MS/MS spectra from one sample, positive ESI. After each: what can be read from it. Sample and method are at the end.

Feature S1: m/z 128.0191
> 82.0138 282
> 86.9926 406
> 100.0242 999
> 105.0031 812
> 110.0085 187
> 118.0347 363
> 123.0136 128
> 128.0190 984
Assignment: Likely magnesium adduct ion: MgC3H6NO3+. Retention time: 41 s.

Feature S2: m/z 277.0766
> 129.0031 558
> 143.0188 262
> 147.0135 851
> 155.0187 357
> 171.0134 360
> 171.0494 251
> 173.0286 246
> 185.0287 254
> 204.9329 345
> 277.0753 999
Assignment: Unknown. Retention time: 29 s.

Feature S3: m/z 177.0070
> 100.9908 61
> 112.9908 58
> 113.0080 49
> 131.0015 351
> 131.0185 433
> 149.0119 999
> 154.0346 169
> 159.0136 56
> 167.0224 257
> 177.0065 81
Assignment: Reads as metal adduct ion. A better scan would help confirm this. Retention time: 27 s.

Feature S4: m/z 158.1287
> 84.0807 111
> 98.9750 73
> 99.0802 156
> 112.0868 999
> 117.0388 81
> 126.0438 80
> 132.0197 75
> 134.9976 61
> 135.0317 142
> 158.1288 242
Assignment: The ion is C7H16N3O+. A better scan would help confirm this. Retention time: 36 s.
Peak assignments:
  158.1288 precursor
  112.0868 C5H10N3+ (loss of C2H6O)
  99.0802 C6H11O+ (loss of CH5N3)
  84.0807 C5H10N+ (loss of C2H6N2O)

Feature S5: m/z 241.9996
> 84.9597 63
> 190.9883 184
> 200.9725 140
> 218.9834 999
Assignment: Reads as inorganic or metal-containing ion. Retention time: 42 s.

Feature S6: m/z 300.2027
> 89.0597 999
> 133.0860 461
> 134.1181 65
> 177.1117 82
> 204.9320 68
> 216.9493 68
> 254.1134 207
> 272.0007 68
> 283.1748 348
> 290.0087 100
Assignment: Fragments with one fitting formula: 89.0597 C4H9O2+. Retention time: 45 s.

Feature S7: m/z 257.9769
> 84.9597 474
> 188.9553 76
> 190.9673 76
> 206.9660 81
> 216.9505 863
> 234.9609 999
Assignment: Reads as inorganic or metal-containing ion. Retention time: 38 s.

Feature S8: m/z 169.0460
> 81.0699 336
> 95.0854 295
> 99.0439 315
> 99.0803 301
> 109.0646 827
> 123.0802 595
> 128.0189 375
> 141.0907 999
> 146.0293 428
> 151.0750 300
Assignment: Likely magnesium adduct ion: MgC5H9N2O3+. A better scan would help confirm this. Retention time: 42 s.

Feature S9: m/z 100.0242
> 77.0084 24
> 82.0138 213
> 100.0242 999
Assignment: Likely magnesium adduct ion: MgC2H6NO2+. Retention time: 39 s.

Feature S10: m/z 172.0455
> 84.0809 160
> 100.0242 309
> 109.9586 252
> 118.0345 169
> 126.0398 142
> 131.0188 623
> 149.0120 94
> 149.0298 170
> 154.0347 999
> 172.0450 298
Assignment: Likely magnesium adduct ion: MgC5H10NO4+. Retention time: 39 s.

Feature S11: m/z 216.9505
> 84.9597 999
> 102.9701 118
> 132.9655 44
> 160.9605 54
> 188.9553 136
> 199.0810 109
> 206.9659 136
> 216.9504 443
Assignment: Reads as inorganic or metal-containing ion. Retention time: 39 s.

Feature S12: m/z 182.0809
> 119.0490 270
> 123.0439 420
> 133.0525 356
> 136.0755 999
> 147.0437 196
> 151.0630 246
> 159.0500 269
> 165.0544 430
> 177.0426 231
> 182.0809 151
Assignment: Tentatively Tyrosine, NC(Cc1ccc(O)cc1)C(=O)O (C9H11NO3, [M+H]+). Retention time: 30 s.
Peak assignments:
  182.0809 precursor
  165.0544 C9H9O3+ (loss of NH3)
  151.0630 C8H9NO2+•
  147.0437 C9H7O2+ (loss of H2O + NH3)
  136.0755 C8H10NO+ (loss of CH2O2)
  133.0525 C8H7NO+•
  123.0439 C7H7O2+ (loss of C2H5NO)
  119.0490 C8H7O+ (loss of CH5NO2)
Candidates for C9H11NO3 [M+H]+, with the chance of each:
  Tyrosine, NC(Cc1ccc(O)cc1)C(=O)O (0.57)
  o-Tyrosine, NC(Cc1ccccc1O)C(=O)O (0.09)
  3-Hydroxyphenylalanine, NC(Cc1cccc(O)c1)C(=O)O (0.04)
  none of these (0.30)

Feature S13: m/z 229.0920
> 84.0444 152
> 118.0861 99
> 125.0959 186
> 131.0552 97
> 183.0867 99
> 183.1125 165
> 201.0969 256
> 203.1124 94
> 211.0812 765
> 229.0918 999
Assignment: Mass differences fit H2O to 211.0812, CO to 201.0969, CH2O2 to 183.0867. Fragments with one fitting formula: 118.0861 C5H12NO2+, 84.0444 C4H6NO+. Retention time: 48 s.

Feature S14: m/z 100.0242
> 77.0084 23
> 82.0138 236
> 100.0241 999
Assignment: Likely magnesium adduct ion: MgC2H6NO2+. Retention time: 33 s.

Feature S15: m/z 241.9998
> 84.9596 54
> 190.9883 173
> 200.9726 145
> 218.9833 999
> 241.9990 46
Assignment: Reads as inorganic or metal-containing ion. Retention time: 30 s.

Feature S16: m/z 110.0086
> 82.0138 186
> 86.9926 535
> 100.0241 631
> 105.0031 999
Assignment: Likely magnesium adduct ion: MgC3H4NO2+. Retention time: 44 s.

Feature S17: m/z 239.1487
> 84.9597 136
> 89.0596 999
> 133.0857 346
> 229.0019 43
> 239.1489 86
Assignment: [M+H]+ of C10H22O6, probably pentaethylene glycol, OCCOCCOCCOCCOCCO. Class: Organooxygen compounds. Retention time: 43 s.
Peak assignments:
  239.1489 precursor
  89.0596 C4H9O2+ (piece *CCOCCO)
Candidates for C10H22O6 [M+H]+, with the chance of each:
  pentaethylene glycol, OCCOCCOCCOCCOCCO (0.85)
  none of these (0.15)

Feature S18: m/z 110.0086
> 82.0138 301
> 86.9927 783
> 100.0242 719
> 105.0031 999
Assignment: Likely magnesium adduct ion: MgC3H4NO2+. Retention time: 33 s.

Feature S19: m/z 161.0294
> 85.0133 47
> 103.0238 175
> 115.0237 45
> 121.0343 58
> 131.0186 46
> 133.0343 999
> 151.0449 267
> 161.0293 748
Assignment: Likely magnesium adduct ion: MgC4H9O5+. Retention time: 37 s.

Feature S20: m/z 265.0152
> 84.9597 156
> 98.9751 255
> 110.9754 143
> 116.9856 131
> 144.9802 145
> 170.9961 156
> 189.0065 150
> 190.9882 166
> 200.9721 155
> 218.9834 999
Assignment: Unknown. Retention time: 43 s.

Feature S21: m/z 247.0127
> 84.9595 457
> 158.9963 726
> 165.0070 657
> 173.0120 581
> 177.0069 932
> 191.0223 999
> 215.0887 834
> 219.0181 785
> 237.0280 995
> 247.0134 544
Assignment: Reads as metal adduct ion. Retention time: 41 s.

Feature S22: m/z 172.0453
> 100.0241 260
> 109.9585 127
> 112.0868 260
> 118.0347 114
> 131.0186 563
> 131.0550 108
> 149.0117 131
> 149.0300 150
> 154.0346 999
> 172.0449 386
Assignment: Likely magnesium adduct ion: MgC5H10NO4+. Retention time: 28 s.

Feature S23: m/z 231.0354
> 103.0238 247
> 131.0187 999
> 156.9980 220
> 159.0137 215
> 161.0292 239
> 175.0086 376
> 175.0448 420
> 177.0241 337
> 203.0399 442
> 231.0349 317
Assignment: Mass differences fit CO to 203.0399. Retention time: 35 s.

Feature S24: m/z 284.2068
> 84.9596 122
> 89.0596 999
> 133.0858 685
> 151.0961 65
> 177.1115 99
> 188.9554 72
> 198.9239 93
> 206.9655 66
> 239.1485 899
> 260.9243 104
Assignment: Tentatively 3,6,9,12,15-Pentaoxaheptadecan-1-ol, CCOCCOCCOCCOCCOCCO (C12H26O6, [M+NH4]+). Class: Organooxygen compounds. Retention time: 50 s.
Peak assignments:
  239.1485 C10H23O6+ (loss of C2H7N)
  151.0961 C6H15O4+ (loss of C6H15NO2)
  89.0596 C4H9O2+ (loss of C8H21NO4)
Candidates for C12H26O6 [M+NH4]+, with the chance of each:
  3,6,9,12,15-Pentaoxaheptadecan-1-ol, CCOCCOCCOCCOCCOCCO (0.53)
  none of these (0.47)

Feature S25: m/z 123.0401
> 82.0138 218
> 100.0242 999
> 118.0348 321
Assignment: Likely magnesium adduct ion: MgC4H7N2O+. Retention time: 45 s.

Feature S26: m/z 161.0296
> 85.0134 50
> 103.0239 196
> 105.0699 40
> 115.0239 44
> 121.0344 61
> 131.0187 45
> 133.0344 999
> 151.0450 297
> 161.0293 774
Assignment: Likely magnesium adduct ion: MgC4H9O5+. A better scan would help confirm this. Retention time: 43 s.

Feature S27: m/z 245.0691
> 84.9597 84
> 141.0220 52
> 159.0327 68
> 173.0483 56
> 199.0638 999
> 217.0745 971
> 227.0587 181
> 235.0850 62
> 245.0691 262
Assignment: Reads as metal adduct ion. Retention time: 47 s.

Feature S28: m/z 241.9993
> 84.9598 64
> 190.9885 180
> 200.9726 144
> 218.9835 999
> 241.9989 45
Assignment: Reads as inorganic or metal-containing ion. Retention time: 48 s.

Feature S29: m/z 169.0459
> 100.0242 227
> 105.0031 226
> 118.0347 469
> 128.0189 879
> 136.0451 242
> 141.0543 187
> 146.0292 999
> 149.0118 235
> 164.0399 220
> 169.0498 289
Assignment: Likely magnesium adduct ion: MgC5H9N2O3+. A better scan would help confirm this. Retention time: 32 s.

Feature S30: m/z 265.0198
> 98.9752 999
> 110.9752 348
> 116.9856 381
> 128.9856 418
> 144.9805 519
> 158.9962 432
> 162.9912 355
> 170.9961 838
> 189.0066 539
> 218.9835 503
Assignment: Likely calcium adduct ion: CaC11H13O3S+. Retention time: 29 s.

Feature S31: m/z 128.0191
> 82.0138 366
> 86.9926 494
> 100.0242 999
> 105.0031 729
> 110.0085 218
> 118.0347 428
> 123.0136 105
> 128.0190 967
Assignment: Likely magnesium adduct ion: MgC3H6NO3+. Retention time: 36 s.

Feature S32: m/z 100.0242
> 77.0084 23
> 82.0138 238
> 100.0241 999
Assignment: Likely magnesium adduct ion: MgC2H6NO2+. Retention time: 44 s.

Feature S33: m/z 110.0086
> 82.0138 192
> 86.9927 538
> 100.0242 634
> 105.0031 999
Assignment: Likely magnesium adduct ion: MgC3H4NO2+. Retention time: 50 s.

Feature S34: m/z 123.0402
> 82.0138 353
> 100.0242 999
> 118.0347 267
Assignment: Likely magnesium adduct ion: MgC4H7N2O+. Retention time: 40 s.

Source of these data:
Study organism: Homo sapiens
MS platform: Q Exactive
Extract: ethanol
Material: surface swab
Setting: house
Title: Homechem LCMS data
